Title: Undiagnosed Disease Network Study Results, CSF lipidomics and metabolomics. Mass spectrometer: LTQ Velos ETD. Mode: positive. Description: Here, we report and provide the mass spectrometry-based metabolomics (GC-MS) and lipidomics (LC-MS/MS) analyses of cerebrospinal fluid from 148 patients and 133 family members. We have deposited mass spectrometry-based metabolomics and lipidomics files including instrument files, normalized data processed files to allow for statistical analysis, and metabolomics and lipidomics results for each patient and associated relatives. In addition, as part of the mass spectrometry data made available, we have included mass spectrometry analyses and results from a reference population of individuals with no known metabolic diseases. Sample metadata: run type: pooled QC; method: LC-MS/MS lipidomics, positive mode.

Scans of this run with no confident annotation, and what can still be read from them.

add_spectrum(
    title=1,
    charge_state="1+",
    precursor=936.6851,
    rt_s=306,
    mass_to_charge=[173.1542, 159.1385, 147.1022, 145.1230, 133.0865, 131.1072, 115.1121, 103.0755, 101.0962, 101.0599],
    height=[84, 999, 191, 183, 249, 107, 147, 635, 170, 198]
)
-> By mass alone: 173.1542 C10H21O2+, 159.1385 C9H19O2+, 147.1022 C7H15O3+, 145.1230 C8H17O2+, 133.0865 C6H13O3+, 131.1072 C7H15O2+, 115.1121 C7H15O+, 103.0755 C5H11O2+, 101.0962 C6H13O+, 101.0599 C5H9O2+.

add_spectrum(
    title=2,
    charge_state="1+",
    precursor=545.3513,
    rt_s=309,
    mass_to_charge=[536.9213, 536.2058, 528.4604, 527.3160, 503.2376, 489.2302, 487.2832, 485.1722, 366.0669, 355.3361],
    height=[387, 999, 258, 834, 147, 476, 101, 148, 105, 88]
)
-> Tentative composition C31H50N2O4P+. This ion alone may not settle the call. Some main peaks are unassigned, so the spectrum may be mixed.

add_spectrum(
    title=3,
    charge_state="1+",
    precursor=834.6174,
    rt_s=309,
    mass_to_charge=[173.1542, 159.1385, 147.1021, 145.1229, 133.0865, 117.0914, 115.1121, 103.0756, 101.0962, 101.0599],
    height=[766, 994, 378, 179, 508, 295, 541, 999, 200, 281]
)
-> By mass alone: 173.1542 C10H21O2+, 159.1385 C9H19O2+, 147.1021 C7H15O3+, 145.1229 C8H17O2+, 133.0865 C6H13O3+, 117.0914 C6H13O2+, 115.1121 C7H15O+, 103.0756 C5H11O2+, 101.0962 C6H13O+, 101.0599 C5H9O2+.

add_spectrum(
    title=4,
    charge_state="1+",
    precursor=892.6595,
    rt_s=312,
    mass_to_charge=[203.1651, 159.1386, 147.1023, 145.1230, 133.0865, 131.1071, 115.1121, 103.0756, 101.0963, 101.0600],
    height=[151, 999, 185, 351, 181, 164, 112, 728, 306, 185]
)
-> By mass alone: 159.1386 C9H19O2+, 147.1023 C7H15O3+, 145.1230 C8H17O2+, 133.0865 C6H13O3+, 131.1071 C7H15O2+, 115.1121 C7H15O+, 103.0756 C5H11O2+, 101.0963 C6H13O+, 101.0600 C5H9O2+.

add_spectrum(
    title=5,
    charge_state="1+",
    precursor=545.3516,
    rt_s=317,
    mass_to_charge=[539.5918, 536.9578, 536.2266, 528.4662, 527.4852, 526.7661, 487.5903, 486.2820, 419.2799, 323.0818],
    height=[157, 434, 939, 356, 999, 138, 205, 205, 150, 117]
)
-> Tentative composition C31H50N2O4P+. This ion alone may not settle the call. Some main peaks are unassigned, so the spectrum may be mixed.

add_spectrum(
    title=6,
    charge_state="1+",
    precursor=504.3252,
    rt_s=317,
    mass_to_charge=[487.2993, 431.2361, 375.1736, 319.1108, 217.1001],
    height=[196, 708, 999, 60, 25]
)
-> Tentative composition C29H47NO4P+. (p = 0.59).
Candidates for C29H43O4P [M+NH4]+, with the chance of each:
0.47 CC(C)(C)c1cc2c(c(C(C)(C)C)c1)OP(=O)(O)Oc1c(cc(C(C)(C)C)cc1C(C)(C)C)C2
0.53 other
Annotated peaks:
319.1108 C17H20O4P+
375.1736 C21H28O4P+
431.2361 C25H36O4P+ loss of C4H11N
487.2993 C29H44O4P+ loss of NH3

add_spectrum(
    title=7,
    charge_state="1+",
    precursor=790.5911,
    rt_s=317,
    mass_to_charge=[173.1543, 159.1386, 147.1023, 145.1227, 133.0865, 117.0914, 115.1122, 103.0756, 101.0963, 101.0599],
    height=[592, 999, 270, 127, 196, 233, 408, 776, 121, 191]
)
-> By mass alone: 173.1543 C10H21O2+, 159.1386 C9H19O2+, 147.1023 C7H15O3+, 145.1227 C8H17O2+, 133.0865 C6H13O3+, 117.0914 C6H13O2+, 115.1122 C7H15O+, 103.0756 C5H11O2+, 101.0963 C6H13O+, 101.0599 C5H9O2+.

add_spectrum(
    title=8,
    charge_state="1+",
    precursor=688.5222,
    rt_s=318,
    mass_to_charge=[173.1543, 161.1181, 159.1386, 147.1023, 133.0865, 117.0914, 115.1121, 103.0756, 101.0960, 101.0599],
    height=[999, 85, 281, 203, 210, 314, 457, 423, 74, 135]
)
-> [M+NH4]+ of C34H70O12; a weak lead is CCCCCCCCOCCOCCOCCOCCOCCOCCOCCOCCOCCOCCOCCOCCCC or something close to it. Class: Organooxygen compounds. (p = 0.51).
Annotated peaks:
101.0599 C5H9O2+
101.0960 C6H13O+
103.0756 C5H11O2+
115.1121 C7H15O+
117.0914 C6H13O2+
133.0865 C6H13O3+
147.1023 C7H15O3+
159.1386 C9H19O2+
161.1181 C8H17O3+
173.1543 C10H21O2+

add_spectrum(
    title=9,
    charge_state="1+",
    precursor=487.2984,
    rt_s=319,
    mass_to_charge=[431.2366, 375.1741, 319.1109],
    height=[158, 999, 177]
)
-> [M+H]+ of C29H43O4P; best candidate, uncertain: CC(C)(C)c1cc2c(c(C(C)(C)C)c1)OP(=O)(O)Oc1c(cc(C(C)(C)C)cc1C(C)(C)C)C2. (p = 0.54).
Candidates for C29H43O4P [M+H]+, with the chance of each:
0.54 CC(C)(C)c1cc2c(c(C(C)(C)C)c1)OP(=O)(O)Oc1c(cc(C(C)(C)C)cc1C(C)(C)C)C2
0.04 CC(C)(C)c1ccc2c(C(C)(C)C)c1Cc1c(C(C)(C)C)ccc(c1C(C)(C)C)OP(=O)(O)O2
0.04 COP1(=O)Oc2c(cc(C(C)(C)C)cc2C(C)(C)C)-c2cc(C(C)(C)C)cc(C(C)(C)C)c2O1
0.04 CC(C)(C)c1cc2c(c(C(C)(C)C)c1)Cc1c(cc(C(C)(C)C)cc1C(C)(C)C)OP(=O)(O)O2
0.34 other
Annotated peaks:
319.1109 C17H20O4P+
375.1741 C21H28O4P+
431.2366 C25H36O4P+ loss of C4H8

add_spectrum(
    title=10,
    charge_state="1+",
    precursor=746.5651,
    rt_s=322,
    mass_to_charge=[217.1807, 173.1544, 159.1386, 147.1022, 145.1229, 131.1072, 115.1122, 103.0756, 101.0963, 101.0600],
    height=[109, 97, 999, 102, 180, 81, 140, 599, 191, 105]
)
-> By mass alone: 173.1544 C10H21O2+, 159.1386 C9H19O2+, 147.1022 C7H15O3+, 145.1229 C8H17O2+, 131.1072 C7H15O2+, 115.1122 C7H15O+, 103.0756 C5H11O2+, 101.0963 C6H13O+, 101.0600 C5H9O2+.

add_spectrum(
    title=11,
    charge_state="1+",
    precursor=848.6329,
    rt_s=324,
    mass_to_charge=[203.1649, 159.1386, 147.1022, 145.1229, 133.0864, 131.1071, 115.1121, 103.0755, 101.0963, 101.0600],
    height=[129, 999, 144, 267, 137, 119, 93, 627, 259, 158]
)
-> Tentative composition C42H90NO15+. This spectrum alone may not be enough to confirm it. (p = 0.67).
Candidates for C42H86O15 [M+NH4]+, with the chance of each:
0.47 CC(O)COC(C)COC(C)COC(C)COC(C)COC(C)COC(C)COC(C)COC(C)COC(C)COC(C)COC(C)COC(C)COC(C)CO
0.53 other
Annotated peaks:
101.0600 C5H9O2+
101.0963 C6H13O+
103.0755 C5H11O2+
115.1121 C7H15O+
131.1071 C7H15O2+
133.0864 C6H13O3+
145.1229 C8H17O2+
147.1022 C7H15O3+
159.1386 C9H19O2+
203.1649 C11H23O3+

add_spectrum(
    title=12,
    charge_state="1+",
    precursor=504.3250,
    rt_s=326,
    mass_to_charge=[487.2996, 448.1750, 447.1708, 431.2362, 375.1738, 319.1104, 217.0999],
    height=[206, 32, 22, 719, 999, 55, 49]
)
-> Tentative composition C29H47NO4P+. (p = 0.59).
Candidates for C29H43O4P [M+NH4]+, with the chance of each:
0.47 CC(C)(C)c1cc2c(c(C(C)(C)C)c1)OP(=O)(O)Oc1c(cc(C(C)(C)C)cc1C(C)(C)C)C2
0.53 other
Annotated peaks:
217.0999 C10H18O3P+
319.1104 C17H20O4P+
375.1738 C21H28O4P+
431.2362 C25H36O4P+ loss of C4H11N
487.2996 C29H44O4P+ loss of NH3

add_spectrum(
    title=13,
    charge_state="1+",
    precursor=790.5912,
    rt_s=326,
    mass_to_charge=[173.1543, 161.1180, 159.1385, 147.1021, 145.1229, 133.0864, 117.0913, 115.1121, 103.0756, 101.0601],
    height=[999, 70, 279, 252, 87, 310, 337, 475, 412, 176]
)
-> By mass alone: 173.1543 C10H21O2+, 161.1180 C8H17O3+, 159.1385 C9H19O2+, 147.1021 C7H15O3+, 145.1229 C8H17O2+, 133.0864 C6H13O3+, 117.0913 C6H13O2+, 115.1121 C7H15O+, 103.0756 C5H11O2+, 101.0601 C5H9O2+.

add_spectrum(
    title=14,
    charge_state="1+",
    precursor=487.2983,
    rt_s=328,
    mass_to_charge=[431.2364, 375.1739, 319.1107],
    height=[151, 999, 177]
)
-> [M+H]+ of C29H43O4P; best candidate, uncertain: CC(C)(C)c1cc2c(c(C(C)(C)C)c1)OP(=O)(O)Oc1c(cc(C(C)(C)C)cc1C(C)(C)C)C2. Class: Organic phosphoric acids and derivatives. (p = 0.54).
Candidates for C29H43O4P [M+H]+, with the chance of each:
0.54 CC(C)(C)c1cc2c(c(C(C)(C)C)c1)OP(=O)(O)Oc1c(cc(C(C)(C)C)cc1C(C)(C)C)C2
0.04 CC(C)(C)c1ccc2c(C(C)(C)C)c1Cc1c(C(C)(C)C)ccc(c1C(C)(C)C)OP(=O)(O)O2
0.04 COP1(=O)Oc2c(cc(C(C)(C)C)cc2C(C)(C)C)-c2cc(C(C)(C)C)cc(C(C)(C)C)c2O1
0.04 CC(C)(C)c1cc2c(c(C(C)(C)C)c1)Cc1c(cc(C(C)(C)C)cc1C(C)(C)C)OP(=O)(O)O2
0.34 other
Annotated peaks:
319.1107 C17H20O4P+
375.1739 C21H28O4P+
431.2364 C25H36O4P+ loss of C4H8

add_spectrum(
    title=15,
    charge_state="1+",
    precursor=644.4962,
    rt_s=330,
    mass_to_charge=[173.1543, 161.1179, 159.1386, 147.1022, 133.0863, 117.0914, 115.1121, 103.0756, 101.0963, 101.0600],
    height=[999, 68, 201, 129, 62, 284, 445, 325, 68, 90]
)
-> C32H70NO11+; most likely C32H66O11 as [M+NH4]+. No structure assigned. (p = 0.78).
Annotated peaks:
101.0600 C5H9O2+
101.0963 C6H13O+
103.0756 C5H11O2+
115.1121 C7H15O+
117.0914 C6H13O2+
133.0863 C6H13O3+
147.1022 C7H15O3+
159.1386 C9H19O2+
161.1179 C8H17O3+
173.1543 C10H21O2+

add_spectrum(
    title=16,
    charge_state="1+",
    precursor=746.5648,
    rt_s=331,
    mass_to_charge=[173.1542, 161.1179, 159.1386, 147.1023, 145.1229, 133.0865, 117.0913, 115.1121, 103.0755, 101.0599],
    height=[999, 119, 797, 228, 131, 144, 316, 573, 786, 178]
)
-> Tentative composition C37H80NO13+. This spectrum alone may not be enough to confirm it. (p = 0.69).
Annotated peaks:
101.0599 C5H9O2+
103.0755 C5H11O2+
115.1121 C7H15O+
117.0913 C6H13O2+
133.0865 C6H13O3+
145.1229 C8H17O2+
147.1023 C7H15O3+
159.1386 C9H19O2+
161.1179 C8H17O3+
173.1542 C10H21O2+

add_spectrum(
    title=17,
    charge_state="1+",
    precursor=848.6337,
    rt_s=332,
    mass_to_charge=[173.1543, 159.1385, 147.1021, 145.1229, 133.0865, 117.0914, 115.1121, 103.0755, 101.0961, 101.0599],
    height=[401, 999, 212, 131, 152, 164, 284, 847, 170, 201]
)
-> By mass alone: 173.1543 C10H21O2+, 159.1385 C9H19O2+, 147.1021 C7H15O3+, 145.1229 C8H17O2+, 133.0865 C6H13O3+, 117.0914 C6H13O2+, 115.1121 C7H15O+, 103.0755 C5H11O2+, 101.0961 C6H13O+, 101.0599 C5H9O2+.

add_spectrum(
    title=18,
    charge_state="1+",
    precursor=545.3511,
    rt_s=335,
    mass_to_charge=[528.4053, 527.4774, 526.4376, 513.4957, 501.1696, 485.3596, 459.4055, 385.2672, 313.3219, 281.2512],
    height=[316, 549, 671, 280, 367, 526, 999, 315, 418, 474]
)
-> Tentative composition C31H50N2O4P+. This ion alone may not settle the call. Some main peaks are unassigned, so the spectrum may be mixed.

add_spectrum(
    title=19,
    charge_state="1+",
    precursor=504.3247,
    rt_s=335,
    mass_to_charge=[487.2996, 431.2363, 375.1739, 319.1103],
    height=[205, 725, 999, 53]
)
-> Tentative composition C29H47NO4P+. (p = 0.59).
Candidates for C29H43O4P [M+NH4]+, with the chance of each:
0.47 CC(C)(C)c1cc2c(c(C(C)(C)C)c1)OP(=O)(O)Oc1c(cc(C(C)(C)C)cc1C(C)(C)C)C2
0.53 other
Annotated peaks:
319.1103 C17H20O4P+
375.1739 C21H28O4P+
431.2363 C25H36O4P+ loss of C4H11N
487.2996 C29H44O4P+ loss of NH3

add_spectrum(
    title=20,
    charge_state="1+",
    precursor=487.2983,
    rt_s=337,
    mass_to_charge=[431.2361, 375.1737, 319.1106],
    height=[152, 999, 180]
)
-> [M+H]+ of C29H43O4P; best candidate, uncertain: CC(C)(C)c1cc2c(c(C(C)(C)C)c1)OP(=O)(O)Oc1c(cc(C(C)(C)C)cc1C(C)(C)C)C2. Class: Organic phosphoric acids and derivatives. (p = 0.54).
Candidates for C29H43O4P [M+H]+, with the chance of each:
0.54 CC(C)(C)c1cc2c(c(C(C)(C)C)c1)OP(=O)(O)Oc1c(cc(C(C)(C)C)cc1C(C)(C)C)C2
0.04 CC(C)(C)c1ccc2c(C(C)(C)C)c1Cc1c(C(C)(C)C)ccc(c1C(C)(C)C)OP(=O)(O)O2
0.04 COP1(=O)Oc2c(cc(C(C)(C)C)cc2C(C)(C)C)-c2cc(C(C)(C)C)cc(C(C)(C)C)c2O1
0.04 CC(C)(C)c1cc2c(c(C(C)(C)C)c1)Cc1c(cc(C(C)(C)C)cc1C(C)(C)C)OP(=O)(O)O2
0.34 other
Annotated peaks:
319.1106 C17H20O4P+
375.1737 C21H28O4P+
431.2361 C25H36O4P+ loss of C4H8

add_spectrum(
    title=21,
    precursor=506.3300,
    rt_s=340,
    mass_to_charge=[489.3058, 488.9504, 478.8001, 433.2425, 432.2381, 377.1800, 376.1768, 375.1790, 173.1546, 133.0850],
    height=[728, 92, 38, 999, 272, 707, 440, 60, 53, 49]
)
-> Candidate ion formulas, none certain: C29H48NO4S+ (score 0.12, explains 48%). By mass alone: 173.1546 C10H21O2+.

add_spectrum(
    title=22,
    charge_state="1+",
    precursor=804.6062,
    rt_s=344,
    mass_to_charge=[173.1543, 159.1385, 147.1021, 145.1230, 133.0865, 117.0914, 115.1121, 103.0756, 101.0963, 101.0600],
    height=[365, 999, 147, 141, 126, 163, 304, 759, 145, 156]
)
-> By mass alone: 173.1543 C10H21O2+, 159.1385 C9H19O2+, 147.1021 C7H15O3+, 145.1230 C8H17O2+, 133.0865 C6H13O3+, 117.0914 C6H13O2+, 115.1121 C7H15O+, 103.0756 C5H11O2+, 101.0963 C6H13O+, 101.0600 C5H9O2+.

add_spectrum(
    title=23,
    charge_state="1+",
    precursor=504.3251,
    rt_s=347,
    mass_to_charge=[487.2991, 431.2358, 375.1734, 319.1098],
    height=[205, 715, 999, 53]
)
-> Tentative composition C29H47NO4P+. (p = 0.59).
Candidates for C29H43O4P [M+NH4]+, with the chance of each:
0.47 CC(C)(C)c1cc2c(c(C(C)(C)C)c1)OP(=O)(O)Oc1c(cc(C(C)(C)C)cc1C(C)(C)C)C2
0.53 other
Annotated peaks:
319.1098 C17H20O4P+
375.1734 C21H28O4P+
431.2358 C25H36O4P+ loss of C4H11N
487.2991 C29H44O4P+ loss of NH3

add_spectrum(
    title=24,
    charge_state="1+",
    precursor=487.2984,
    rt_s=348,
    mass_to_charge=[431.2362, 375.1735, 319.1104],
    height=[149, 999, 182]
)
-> [M+H]+ of C29H43O4P; best candidate, uncertain: CC(C)(C)c1cc2c(c(C(C)(C)C)c1)OP(=O)(O)Oc1c(cc(C(C)(C)C)cc1C(C)(C)C)C2. Class: Organic phosphoric acids and derivatives. (p = 0.54).
Candidates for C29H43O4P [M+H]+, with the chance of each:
0.54 CC(C)(C)c1cc2c(c(C(C)(C)C)c1)OP(=O)(O)Oc1c(cc(C(C)(C)C)cc1C(C)(C)C)C2
0.04 CC(C)(C)c1ccc2c(C(C)(C)C)c1Cc1c(C(C)(C)C)ccc(c1C(C)(C)C)OP(=O)(O)O2
0.04 COP1(=O)Oc2c(cc(C(C)(C)C)cc2C(C)(C)C)-c2cc(C(C)(C)C)cc(C(C)(C)C)c2O1
0.04 CC(C)(C)c1cc2c(c(C(C)(C)C)c1)Cc1c(cc(C(C)(C)C)cc1C(C)(C)C)OP(=O)(O)O2
0.34 other
Annotated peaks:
319.1104 C17H20O4P+
375.1735 C21H28O4P+
431.2362 C25H36O4P+ loss of C4H8

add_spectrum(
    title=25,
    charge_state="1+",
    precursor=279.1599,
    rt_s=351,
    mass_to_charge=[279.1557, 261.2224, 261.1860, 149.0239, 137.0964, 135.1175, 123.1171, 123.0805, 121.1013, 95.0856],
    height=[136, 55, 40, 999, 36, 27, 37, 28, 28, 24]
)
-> C16H23O4+; most likely C16H22O4 as [M+H]+. No structure assigned. Class: Benzene and substituted derivatives. (p = 0.96).
Candidates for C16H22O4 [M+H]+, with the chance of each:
0.30 Dibutyl phthalate, CCCCOC(=O)c1ccccc1C(=O)OCCCC
0.07 Diisobutyl phthalate, CC(C)COC(=O)c1ccccc1C(=O)OCC(C)C
0.05 MEHP, CCCCC(CC)COC(=O)c1ccccc1C(=O)O
0.58 other
Annotated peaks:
149.0239 C8H5O3+

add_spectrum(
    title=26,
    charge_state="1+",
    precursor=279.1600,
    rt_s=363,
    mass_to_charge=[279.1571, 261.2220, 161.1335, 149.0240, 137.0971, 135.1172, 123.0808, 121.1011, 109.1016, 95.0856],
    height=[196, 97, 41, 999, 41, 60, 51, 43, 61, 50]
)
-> C16H23O4+; most likely C16H22O4 as [M+H]+. No structure assigned. Class: Benzene and substituted derivatives. (p = 0.94).
Candidates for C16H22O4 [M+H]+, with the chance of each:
0.30 Dibutyl phthalate, CCCCOC(=O)c1ccccc1C(=O)OCCCC
0.07 Diisobutyl phthalate, CC(C)COC(=O)c1ccccc1C(=O)OCC(C)C
0.05 MEHP, CCCCC(CC)COC(=O)c1ccccc1C(=O)O
0.58 other
Annotated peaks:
95.0856 C7H11+
109.1016 C8H13+
121.1011 C9H13+
123.0808 C8H11O+
135.1172 C10H15+
137.0971 C9H13O+
149.0240 C8H5O3+
161.1335 C12H17+
279.1571 precursor

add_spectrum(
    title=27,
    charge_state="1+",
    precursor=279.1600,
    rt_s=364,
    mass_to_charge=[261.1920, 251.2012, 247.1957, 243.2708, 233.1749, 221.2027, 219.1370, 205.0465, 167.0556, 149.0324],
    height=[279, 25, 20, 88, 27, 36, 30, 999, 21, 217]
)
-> Tentative composition C16H23O4+. This scan alone may not settle the call. Some main peaks are unassigned, so the spectrum may be mixed.

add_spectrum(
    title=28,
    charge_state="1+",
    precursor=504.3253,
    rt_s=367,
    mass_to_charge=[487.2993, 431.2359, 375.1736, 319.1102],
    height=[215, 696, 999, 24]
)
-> Tentative composition C29H47NO4P+. (p = 0.59).
Candidates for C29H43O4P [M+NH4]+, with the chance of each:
0.47 CC(C)(C)c1cc2c(c(C(C)(C)C)c1)OP(=O)(O)Oc1c(cc(C(C)(C)C)cc1C(C)(C)C)C2
0.53 other
Annotated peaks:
375.1736 C21H28O4P+
431.2359 C25H36O4P+ loss of C4H11N
487.2993 C29H44O4P+ loss of NH3

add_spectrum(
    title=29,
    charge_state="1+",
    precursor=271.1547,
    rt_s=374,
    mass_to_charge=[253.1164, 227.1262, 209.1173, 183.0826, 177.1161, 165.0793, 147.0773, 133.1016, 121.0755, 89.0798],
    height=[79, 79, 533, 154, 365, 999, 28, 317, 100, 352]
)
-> Composition C14H23O5+; not identified further. This scan alone may not settle the call. Some main peaks are unassigned, so the spectrum may be mixed.

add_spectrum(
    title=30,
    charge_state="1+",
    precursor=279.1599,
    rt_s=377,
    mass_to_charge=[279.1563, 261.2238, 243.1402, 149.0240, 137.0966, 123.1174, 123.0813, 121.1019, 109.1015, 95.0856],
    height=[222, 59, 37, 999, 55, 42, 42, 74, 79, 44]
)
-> C16H23O4+; most likely C16H22O4 as [M+H]+. No structure assigned. Class: Benzene and substituted derivatives. (p = 0.94).
Candidates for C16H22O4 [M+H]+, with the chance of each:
0.30 Dibutyl phthalate, CCCCOC(=O)c1ccccc1C(=O)OCCCC
0.07 Diisobutyl phthalate, CC(C)COC(=O)c1ccccc1C(=O)OCC(C)C
0.05 MEHP, CCCCC(CC)COC(=O)c1ccccc1C(=O)O
0.58 other
Annotated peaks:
95.0856 C7H11+
109.1015 C8H13+
121.1019 C9H13+
123.0813 C8H11O+
123.1174 C9H15+
137.0966 C9H13O+
149.0240 C8H5O3+

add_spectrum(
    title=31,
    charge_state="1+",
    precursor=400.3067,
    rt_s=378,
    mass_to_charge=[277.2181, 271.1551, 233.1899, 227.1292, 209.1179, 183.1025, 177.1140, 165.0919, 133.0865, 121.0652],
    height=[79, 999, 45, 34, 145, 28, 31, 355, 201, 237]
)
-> [M+NH4]+ of C22H38O5; best candidate, uncertain: Triton X-45(n=4), CC(C)(C)CC(C)(C)c1ccc(OCCOCCOCCOCCO)cc1. (p = 0.62).
Candidates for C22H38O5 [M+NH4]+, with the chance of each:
0.62 Triton X-45(n=4), CC(C)(C)CC(C)(C)c1ccc(OCCOCCOCCOCCO)cc1
0.04 CCCCCC(C)(C)c1ccc(OCCOCCOCCOCCO)cc1
0.34 other
Annotated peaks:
121.0652 C8H9O+
165.0919 C10H13O2+
209.1179 C12H17O3+
271.1551 C14H23O5+

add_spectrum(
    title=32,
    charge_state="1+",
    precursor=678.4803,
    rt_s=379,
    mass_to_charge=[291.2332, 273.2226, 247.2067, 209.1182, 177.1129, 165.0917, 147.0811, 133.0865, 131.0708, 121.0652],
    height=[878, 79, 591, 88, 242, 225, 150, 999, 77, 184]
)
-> [M+NH4]+ of C35H64O11; a weak lead is CCCCCCCCCc1ccc(OCCOCCOCCOCCOCCOCCOCCOCCOCCOCCO)cc1 or something close to it. (p = 0.53).
Candidates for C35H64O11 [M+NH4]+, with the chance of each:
0.34 CCCCCCCCCc1ccc(OCCOCCOCCOCCOCCOCCOCCOCCOCCOCCO)cc1
0.06 CC(C)CC(C)CC(C)c1ccc(OCCOCCOCCOCCOCCOCCOCCOCCOCCOCCO)cc1
0.06 CCC(C)CCC(CC)c1ccc(OCCOCCOCCOCCOCCOCCOCCOCCOCCOCCO)cc1
0.04 CCCCCCC(C)(C)c1ccc(OCCOCCOCCOCCOCCOCCOCCOCCOCCOCCO)cc1
0.03 CC(C)CCCCCCc1ccc(OCCOCCOCCOCCOCCOCCOCCOCCOCCOCCO)cc1
0.47 other
Annotated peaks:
121.0652 C8H9O+
131.0708 C6H11O3+
133.0865 C6H13O3+
147.0811 C10H11O+
165.0917 C10H13O2+
177.1129 C8H17O4+
209.1182 C12H17O3+
247.2067 C17H27O+
273.2226 C19H29O+
291.2332 C19H31O2+

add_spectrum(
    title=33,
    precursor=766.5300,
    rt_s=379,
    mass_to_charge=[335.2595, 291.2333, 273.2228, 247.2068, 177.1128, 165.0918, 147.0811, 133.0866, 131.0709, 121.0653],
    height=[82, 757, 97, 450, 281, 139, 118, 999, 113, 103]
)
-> [M+NH4]+ of C39H72O13; a weak lead is CCCCCCCCCc1ccc(OCCOCCOCCOCCOCCOCCOCCOCCOCCOCCOCCOCCO)cc1 or something close to it. Class: Phenol ethers. (p = 0.53).
Candidates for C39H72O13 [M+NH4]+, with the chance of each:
0.36 CCCCCCCCCc1ccc(OCCOCCOCCOCCOCCOCCOCCOCCOCCOCCOCCOCCO)cc1
0.04 CCC(C)CCC(CC)c1ccc(OCCOCCOCCOCCOCCOCCOCCOCCOCCOCCOCCOCCO)cc1
0.03 CCCCCCC(C)(C)c1ccc(OCCOCCOCCOCCOCCOCCOCCOCCOCCOCCOCCOCCO)cc1
0.57 other
Annotated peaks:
121.0653 C8H9O+
131.0709 C6H11O3+
133.0866 C6H13O3+
147.0811 C10H11O+
165.0918 C10H13O2+
177.1128 C8H17O4+
247.2068 C17H27O+
273.2228 C19H29O+
291.2333 C19H31O2+
335.2595 C21H35O3+

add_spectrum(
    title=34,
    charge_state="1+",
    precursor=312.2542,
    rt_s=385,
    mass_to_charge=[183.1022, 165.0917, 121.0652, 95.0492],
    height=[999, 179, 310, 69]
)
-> [M+NH4]+ of C18H30O3; best candidate, uncertain: NP-40, CC(C)(C)CC(C)(C)c1ccc(OCCOCCO)cc1. (p = 0.55).
Candidates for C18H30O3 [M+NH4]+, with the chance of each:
0.55 NP-40, CC(C)(C)CC(C)(C)c1ccc(OCCOCCO)cc1
0.45 other
Annotated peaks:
95.0492 C6H7O+
121.0652 C8H9O+
165.0917 C10H13O2+
183.1022 C10H15O3+
